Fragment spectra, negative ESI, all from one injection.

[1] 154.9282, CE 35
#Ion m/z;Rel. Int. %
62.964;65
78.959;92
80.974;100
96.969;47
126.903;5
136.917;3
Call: Reads as inorganic or metal-containing ion. Estimated probability 0.80. The spectrum may be mixed. Retention time: 1.2 min.

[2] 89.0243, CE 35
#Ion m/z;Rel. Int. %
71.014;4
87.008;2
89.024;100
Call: [M-H]- of C3H6O3, probably Lactic acid, CC(O)C(=O)O. This scan alone may not settle the call. Estimated probability 0.78. Retention time: 1.2 min.
Ranked candidates for C3H6O3 [M-H]-: 78% Lactic acid, CC(O)C(=O)O; 5% Dihydroxyacetone, O=C(CO)CO; 17% something else
Assigned peaks: 71.014: C3H3O2-; 89.024: C3H5O3- (precursor)

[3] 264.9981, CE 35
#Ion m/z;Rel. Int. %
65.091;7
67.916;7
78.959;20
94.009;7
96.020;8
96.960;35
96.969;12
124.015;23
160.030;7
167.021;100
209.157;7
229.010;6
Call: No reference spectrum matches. Formula: undetermined. Precursor loses H3PO4 to 167.021. Retention time: 1.1 min.

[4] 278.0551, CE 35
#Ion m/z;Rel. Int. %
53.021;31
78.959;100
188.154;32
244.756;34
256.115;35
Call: Best ion formula, uncertain: C8H13N3O6P-. Much of the strong signal is not assigned to this ion. Retention time: 1.1 min.

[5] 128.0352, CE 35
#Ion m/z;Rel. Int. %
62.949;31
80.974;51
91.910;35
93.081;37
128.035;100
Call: Best ion formula, uncertain: C5H6NO3-. Much of the strong signal is not assigned to this ion. Retention time: 1.2 min.

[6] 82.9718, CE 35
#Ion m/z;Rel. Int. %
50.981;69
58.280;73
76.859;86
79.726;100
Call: Reads as inorganic or metal-containing ion. This scan alone may not settle the call. Estimated probability 0.78. Retention time: 1.2 min.

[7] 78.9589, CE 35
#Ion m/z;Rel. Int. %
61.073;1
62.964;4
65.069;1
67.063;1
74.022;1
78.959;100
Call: The ion is O3P-. Possibly formed in the source. Retention time: 1.1 min.

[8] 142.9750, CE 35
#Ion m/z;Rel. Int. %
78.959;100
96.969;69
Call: Best ion formula, uncertain: CH4O6P-. Estimated probability 0.87. Retention time: 1.2 min.
Assigned peaks: 78.959: O3P-; 96.969: H2O4P-

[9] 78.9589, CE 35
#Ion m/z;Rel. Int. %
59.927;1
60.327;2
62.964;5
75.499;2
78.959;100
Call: Best ion formula, uncertain: O3P-. Possibly formed in the source. Retention time: 1.2 min.

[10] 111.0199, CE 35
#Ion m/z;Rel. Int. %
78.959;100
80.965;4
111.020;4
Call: Reads as inorganic or metal-containing ion. Estimated probability 0.80. The spectrum may be mixed. Retention time: 1.1 min.

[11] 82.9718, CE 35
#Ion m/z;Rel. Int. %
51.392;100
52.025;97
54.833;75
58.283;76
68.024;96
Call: Reads as inorganic or metal-containing ion. This scan alone may not settle the call. Estimated probability 0.78. Retention time: 1.2 min.

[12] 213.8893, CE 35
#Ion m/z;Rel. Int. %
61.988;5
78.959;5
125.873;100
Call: Reads as inorganic or metal-containing ion. Estimated probability 0.80. Retention time: 1.2 min.

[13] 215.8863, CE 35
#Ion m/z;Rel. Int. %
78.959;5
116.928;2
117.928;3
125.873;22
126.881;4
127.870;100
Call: Reads as inorganic or metal-containing ion. Estimated probability 0.80. Retention time: 1.3 min.

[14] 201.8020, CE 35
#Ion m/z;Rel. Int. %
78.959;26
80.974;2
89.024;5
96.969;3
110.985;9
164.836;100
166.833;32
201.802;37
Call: Reads as inorganic or metal-containing ion. Estimated probability 0.80. Retention time: 1.2 min.

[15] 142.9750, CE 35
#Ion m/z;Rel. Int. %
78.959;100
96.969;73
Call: Best ion formula, uncertain: CH4O6P-. Estimated probability 0.87. Retention time: 1.3 min.
Assigned peaks: 78.959: O3P-; 96.969: H2O4P-

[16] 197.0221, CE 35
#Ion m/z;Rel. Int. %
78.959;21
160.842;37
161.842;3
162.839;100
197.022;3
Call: Reads as inorganic or metal-containing ion. Estimated probability 0.80. The spectrum may be mixed. Retention time: 1.2 min.

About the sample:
Sample origin: Homo sapiens
Mass spectrometer: Thermo Fusion Tribrid Orbitrap
Study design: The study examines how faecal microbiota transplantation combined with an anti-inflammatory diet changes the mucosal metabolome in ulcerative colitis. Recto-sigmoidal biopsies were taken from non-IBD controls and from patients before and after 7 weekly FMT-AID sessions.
This injection: clinical group: ulcerative colitis; material: colon biopsy; treatment: after FMT-AID; factor: Post-FMT; sample source: Biopsy
Title: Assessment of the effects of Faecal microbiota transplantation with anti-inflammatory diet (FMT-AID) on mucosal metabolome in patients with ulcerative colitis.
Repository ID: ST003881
